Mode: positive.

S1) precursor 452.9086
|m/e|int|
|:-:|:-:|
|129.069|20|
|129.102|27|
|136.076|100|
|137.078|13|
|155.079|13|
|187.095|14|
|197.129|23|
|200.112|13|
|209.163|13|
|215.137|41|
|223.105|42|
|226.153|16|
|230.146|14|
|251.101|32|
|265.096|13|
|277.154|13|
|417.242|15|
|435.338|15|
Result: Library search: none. No confident formula. Fragments with one fitting formula: 136.076 C8H10NO+. Commonly read as 136.076 (tyrosine immonium), though other structures fit. Observed at 227 s.

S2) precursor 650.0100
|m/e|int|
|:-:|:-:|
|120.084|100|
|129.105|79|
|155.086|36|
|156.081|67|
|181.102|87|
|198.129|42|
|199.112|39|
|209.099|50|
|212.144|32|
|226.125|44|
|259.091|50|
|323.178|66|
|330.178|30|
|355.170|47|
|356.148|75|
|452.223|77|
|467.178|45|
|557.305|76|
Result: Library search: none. No confident formula. Fragments with one fitting formula: 156.081 C11H10N+, 155.086 C12H11+. Observed at 231 s.

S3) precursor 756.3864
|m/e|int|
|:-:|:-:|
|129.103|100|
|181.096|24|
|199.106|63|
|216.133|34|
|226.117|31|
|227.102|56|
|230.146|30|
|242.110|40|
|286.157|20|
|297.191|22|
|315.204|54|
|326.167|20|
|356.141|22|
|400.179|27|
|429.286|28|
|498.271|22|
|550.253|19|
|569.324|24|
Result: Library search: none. No confident formula. Observed at 233 s.

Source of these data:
Organism: Homo sapiens
Acquired on: maXis
Preparation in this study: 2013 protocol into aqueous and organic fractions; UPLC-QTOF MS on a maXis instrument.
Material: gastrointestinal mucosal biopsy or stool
Method: aqueous extract, maXis
Data set: Human dataset
Keywords: Human, Gastrointestinal tract
MassIVE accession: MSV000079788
